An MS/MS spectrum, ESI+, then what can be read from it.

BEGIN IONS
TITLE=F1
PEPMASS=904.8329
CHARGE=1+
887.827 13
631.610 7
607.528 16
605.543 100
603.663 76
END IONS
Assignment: Composition C57H110NO6+; not identified further. A better scan would help confirm this. Elutes at 28.9 min.

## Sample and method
Mass spectrometer: LTQ Velos ETD
Study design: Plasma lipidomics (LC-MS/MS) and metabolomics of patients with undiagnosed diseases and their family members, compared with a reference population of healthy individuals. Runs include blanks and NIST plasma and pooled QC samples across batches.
Method: LC-MS/MS lipidomics, positive mode
Run type: pooled QC
Title: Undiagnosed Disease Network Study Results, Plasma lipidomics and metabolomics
